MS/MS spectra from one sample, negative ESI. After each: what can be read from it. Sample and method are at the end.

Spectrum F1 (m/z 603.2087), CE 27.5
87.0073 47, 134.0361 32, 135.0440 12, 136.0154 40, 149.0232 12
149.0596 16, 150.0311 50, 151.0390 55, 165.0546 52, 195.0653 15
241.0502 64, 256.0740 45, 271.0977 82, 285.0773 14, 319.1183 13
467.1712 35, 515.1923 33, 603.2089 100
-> Fragments with one fitting formula: 150.0311 C6H4N3O2-. Ranked ion formulas (unconfirmed): C31H31N4O9- (score 0.12, explains 100%). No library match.

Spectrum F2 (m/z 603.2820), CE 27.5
59.0124 55, 61.9870 20, 69.0331 11, 121.0282 4, 135.0804 3
137.0597 8, 162.0312 4, 177.0913 9, 179.0703 15, 189.0916 18 [C12H13O2-]
213.0918 5 [C14H13O2-], 215.1071 8 [C14H15O2-], 233.1179 41 [C14H17O3-], 259.0975 5 [C15H15O4-], 277.1082 100 [C15H17O5-]
283.1555 31 [C15H23O5-]
-> Tentative composition C32H43O11-. (p = 0.57).

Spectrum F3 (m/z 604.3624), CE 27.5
59.0125 14, 78.9575 6, 305.2487 100 [C20H33O2-], 306.2513 4, 530.3255 35 [C27H49NO7P-]
566.4233 4
-> Ion C30H55NO9P-, likely [M+CH3COO]- of C28H52NO7P; structure open. Class: Glycerophospholipids. (p = 0.85).

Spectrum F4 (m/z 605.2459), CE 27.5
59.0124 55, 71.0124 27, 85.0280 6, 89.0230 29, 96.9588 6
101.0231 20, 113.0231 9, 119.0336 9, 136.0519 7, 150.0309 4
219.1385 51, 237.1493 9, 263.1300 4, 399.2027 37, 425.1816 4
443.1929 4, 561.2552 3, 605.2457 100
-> Fragments with one fitting formula: 150.0309 C6H4N3O2-. Ranked ion formulas (unconfirmed): C28H37N4O11- (score 0.08, explains 91%). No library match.

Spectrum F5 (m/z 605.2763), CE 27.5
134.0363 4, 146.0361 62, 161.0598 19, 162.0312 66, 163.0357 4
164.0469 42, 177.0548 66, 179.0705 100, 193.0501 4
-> Ranked ion formulas (unconfirmed): C36H37N4O5- (score 0.11, explains 93%). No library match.

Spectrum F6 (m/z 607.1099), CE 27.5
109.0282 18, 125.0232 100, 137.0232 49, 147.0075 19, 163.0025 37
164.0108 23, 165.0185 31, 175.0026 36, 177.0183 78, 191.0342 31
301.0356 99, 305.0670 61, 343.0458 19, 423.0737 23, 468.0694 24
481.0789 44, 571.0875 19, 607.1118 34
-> No formula scored well. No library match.

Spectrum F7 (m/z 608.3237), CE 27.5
57.0331 5, 61.9869 5, 66.0334 7, 99.0801 9, 100.0392 17
102.0545 18, 112.0393 8, 123.0803 6, 149.0964 5, 215.1442 10 [C15H19O-]
244.1343 6 [C15H18NO2-], 258.1497 6 [C16H20NO2-], 286.1822 12 [C18H24NO2-], 300.1968 5 [C19H26NO2-], 478.2979 6
520.3418 7, 564.3333 100 [C35H42N5O2-], 608.3246 44 [C36H42N5O4- precursor]
-> Tentative composition C36H42N5O4-. (p = 0.58).

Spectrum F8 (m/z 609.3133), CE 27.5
59.0124 70, 71.0124 27, 73.0282 5, 85.0281 10, 89.0230 6
101.0230 13, 113.0232 8, 124.0155 5, 125.0232 7, 271.0256 7
287.2230 43 [C16H31O4-], 300.0275 11 [C15H8O7-•], 431.2652 92 [C22H39O8-], 447.2602 9 [C22H39O9-], 449.2759 32 [C22H41O9-]
473.2757 100 [C24H41O9-], 491.2864 30 [C24H43O10-], 609.3138 46 [C28H49O14- precursor]
-> Tentative composition C28H49O14-. (p = 0.78).

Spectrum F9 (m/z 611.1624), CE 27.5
125.0232 100, 137.0234 11, 139.0391 7, 149.0232 8, 151.0028 17
152.0103 10, 167.0336 8, 178.9982 11, 215.0714 6 [C13H11O3-], 243.0663 10 [C14H11O4-]
259.0613 16 [C14H11O5-], 268.0378 20 [C15H8O5-•], 269.0456 20 [C15H9O5-], 305.0671 43 [C15H13O7-], 421.1143 38 [C20H21O10-]
431.0993 16 [C21H19O10-], 449.1092 55 [C21H21O11-], 611.1622 81 [C27H31O16- precursor]
-> Ion C27H31O16-, likely [M-H]- of C27H32O16; structure open. (p = 0.98).

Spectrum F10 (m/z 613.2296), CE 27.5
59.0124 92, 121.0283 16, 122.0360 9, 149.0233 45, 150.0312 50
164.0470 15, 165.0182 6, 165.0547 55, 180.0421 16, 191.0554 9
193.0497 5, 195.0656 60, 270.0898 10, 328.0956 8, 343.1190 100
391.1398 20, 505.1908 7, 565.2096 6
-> Fragments with one fitting formula: 150.0312 C6H4N3O2-, 122.0360 C5H4N3O-. No formula scored well. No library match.

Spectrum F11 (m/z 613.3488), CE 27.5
85.0393 4, 87.0547 5, 113.0345 4, 115.0865 6, 140.0705 4
155.0812 4, 155.1181 5, 165.1029 5 [C9H13N2O-], 182.1291 6, 184.1093 6 [C8H14N3O2-]
197.1656 5 [C11H21N2O-], 200.1398 9 [C9H18N3O2-], 268.2026 5 [C14H26N3O2-], 281.1979 11, 297.1344 10
299.2091 4, 368.2306 28 [C17H30N5O4-], 577.3726 100 [C29H49N6O6-]
-> Tentative composition C29H50ClN6O6-. Class: Carboxylic acids and derivatives. (p = 0.59).

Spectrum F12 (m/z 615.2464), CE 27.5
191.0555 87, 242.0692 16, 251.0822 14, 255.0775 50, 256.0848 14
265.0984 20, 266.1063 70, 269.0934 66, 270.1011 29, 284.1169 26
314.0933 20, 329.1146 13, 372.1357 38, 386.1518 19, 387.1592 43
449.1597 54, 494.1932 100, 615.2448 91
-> Ranked ion formulas (unconfirmed): C33H35N4O8- (score 0.14, explains 97%). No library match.

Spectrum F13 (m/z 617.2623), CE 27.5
136.0756 27 [C6H8N4-•], 162.0550 9, 197.1079 14 [C13H13N2-], 199.0871 15 [C12H11N2O-], 213.1392 27 [C14H17N2-]
239.1188 100 [C15H15N2O-], 308.1772 28 [C19H22N3O-], 336.2083 9 [C21H26N3O-], 362.1878 93 [C22H24N3O2-], 380.1982 54 [C22H26N3O3-]
392.1986 7 [C23H26N3O3-], 406.1777 31 [C23H24N3O4-], 410.2090 10 [C23H28N3O4-], 424.1881 57 [C23H26N3O5-], 454.1993 8 [C24H28N3O6-]
543.2613 14 [C31H35N4O5-], 587.2517 27 [C32H35N4O7-], 617.2625 17 [C33H37N4O8- precursor]
-> Ion C33H37N4O8-, likely [M-H]- of C33H38N4O8; structure open. (p = 0.87).

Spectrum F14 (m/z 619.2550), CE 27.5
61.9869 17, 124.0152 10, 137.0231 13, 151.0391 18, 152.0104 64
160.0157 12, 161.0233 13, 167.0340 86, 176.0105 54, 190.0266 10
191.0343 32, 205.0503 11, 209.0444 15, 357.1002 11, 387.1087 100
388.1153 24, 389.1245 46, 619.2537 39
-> No formula scored well. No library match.

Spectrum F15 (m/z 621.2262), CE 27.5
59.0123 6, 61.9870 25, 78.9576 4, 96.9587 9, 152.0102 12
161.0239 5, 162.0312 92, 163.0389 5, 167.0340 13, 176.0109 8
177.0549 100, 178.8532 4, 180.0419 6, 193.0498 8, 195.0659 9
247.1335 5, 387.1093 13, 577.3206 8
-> No formula scored well. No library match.

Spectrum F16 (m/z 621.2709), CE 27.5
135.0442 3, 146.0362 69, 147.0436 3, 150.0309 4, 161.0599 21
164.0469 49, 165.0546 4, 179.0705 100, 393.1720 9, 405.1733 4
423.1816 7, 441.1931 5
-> Ranked ion formulas (unconfirmed): C36H37N4O6- (score 0.12, explains 97%). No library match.

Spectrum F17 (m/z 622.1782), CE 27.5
71.0123 24, 96.9587 23, 114.0182 9, 115.0024 28, 241.0502 13 [C14H9O4-]
256.0737 11 [C15H12O4-•], 271.0974 11 [C16H15O4-], 284.0579 9, 296.0565 15 [C16H10NO5-], 299.0790 12
311.0813 8 [C17H13NO5-•], 314.1031 20 [C17H16NO5-], 315.0876 24 [C17H15O6-], 326.1021 22 [C15H18O8-•], 327.0876 34 [C18H15O6-]
386.1255 10 [C20H20NO7-], 398.1255 15 [C21H20NO7-], 622.1785 100 [C28H32NO15- precursor]
-> Tentative composition C28H32NO15-. (p = 0.59).

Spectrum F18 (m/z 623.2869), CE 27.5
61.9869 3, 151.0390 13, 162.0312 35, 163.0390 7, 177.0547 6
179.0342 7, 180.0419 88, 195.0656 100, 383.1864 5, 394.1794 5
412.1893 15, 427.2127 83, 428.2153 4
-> Ranked ion formulas (unconfirmed): C36H39N4O6- (score 0.09, explains 95%). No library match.

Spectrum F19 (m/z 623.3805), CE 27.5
269.1911 6 [C19H25O-], 271.2069 4 [C19H27O-], 297.1858 5 [C20H25O2-], 315.1967 20 [C20H27O3-], 333.2072 100 [C20H29O4-]
334.2104 4
-> Tentative composition C34H55O10-. (p = 0.68).

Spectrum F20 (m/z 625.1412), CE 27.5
151.0025 5, 178.9978 8, 214.0267 8, 242.0218 7, 243.0295 4
259.0248 8 [C13H7O6-], 270.0171 7, 271.0250 45, 287.0199 27, 316.0225 100 [C15H8O8-•]
317.0286 9, 625.1415 77 [C27H29O17- precursor]
-> [M-H]- of C27H30O17; a weak lead is myricetin 3-O-[beta-glucosyl-(1->2)-rhamnoside], CC1OC(Oc2c(-c3cc(O)c(O)c(O)c3)oc3cc(O)cc(O)c3c2=O)C(OC2OC(CO)C(O)C(O)C2O)C(O)C1O or something close to it. Class: Flavonoids. (p = 0.53).
Ranked candidates for C27H30O17 [M-H]-: myricetin 3-O-[beta-glucosyl-(1->2)-rhamnoside], CC1OC(Oc2c(-c3cc(O)c(O)c(O)c3)oc3cc(O)cc(O)c3c2=O)C(OC2OC(CO)C(O)C(O)C2O)C(O)C1O (23%); myricetin-3-rutinoside, CC1OC(OCC2OC(Oc3c(-c4cc(O)c(O)c(O)c4)oc4cc(O)cc(O)c4c3=O)C(O)C(O)C2O)C(O)C(O)C1O (13%); CC1OC(Oc2c(-c3cc(O)c(O)c(O)c3)oc3cc(O)cc(O)c3c2=O)C(O)C(OC2OC(CO)C(O)C(O)C2O)C1O (5%); something else (59%)

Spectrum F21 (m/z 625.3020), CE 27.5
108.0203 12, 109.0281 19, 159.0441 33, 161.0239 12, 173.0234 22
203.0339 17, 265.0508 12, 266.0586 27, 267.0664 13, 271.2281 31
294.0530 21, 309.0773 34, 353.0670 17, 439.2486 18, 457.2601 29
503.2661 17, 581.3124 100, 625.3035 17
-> Precursor loses CO2 to 581.3124. Fragments with one fitting formula: 108.0203 C4H2N3O-. No formula scored well. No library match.

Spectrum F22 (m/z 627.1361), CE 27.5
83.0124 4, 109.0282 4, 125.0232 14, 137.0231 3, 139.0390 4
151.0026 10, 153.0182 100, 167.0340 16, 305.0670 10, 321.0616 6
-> Composition C30H27O15-; not identified further.

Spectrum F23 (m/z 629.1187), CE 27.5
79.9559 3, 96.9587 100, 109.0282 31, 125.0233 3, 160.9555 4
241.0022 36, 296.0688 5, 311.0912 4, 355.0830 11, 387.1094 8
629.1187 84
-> Tentative composition C26H29O16S-.

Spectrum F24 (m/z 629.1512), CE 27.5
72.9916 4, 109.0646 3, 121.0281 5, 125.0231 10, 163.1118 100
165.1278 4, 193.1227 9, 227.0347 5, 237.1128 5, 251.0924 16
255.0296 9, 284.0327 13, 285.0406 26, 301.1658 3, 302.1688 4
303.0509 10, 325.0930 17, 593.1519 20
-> Tentative composition C30H29O15-.

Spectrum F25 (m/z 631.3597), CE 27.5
87.0551 5, 129.1020 8, 140.0706 7, 165.1026 6 [C9H13N2O-], 182.1292 7 [C9H16N3O-]
186.1241 5, 200.1398 9 [C9H18N3O2-], 228.1722 7 [C11H22N3O2-], 242.1873 5 [C12H24N3O2-], 281.1987 4 [C14H25N4O2-]
356.2320 7 [C15H35ClN3O4-], 370.2461 10 [C17H32N5O4-], 380.2690 6 [C18H39ClN3O3-], 398.2764 13, 565.3719 100 [C28H49N6O6-]
577.3790 7, 595.3831 74 [C29H51N6O7-], 631.3609 9 [C29H52ClN6O7- precursor]
-> Tentative composition C29H52ClN6O7-. (p = 0.59).

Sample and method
Source given for the study: Ginkgo biloba
Mass spectrometer: Q Exactive
Study: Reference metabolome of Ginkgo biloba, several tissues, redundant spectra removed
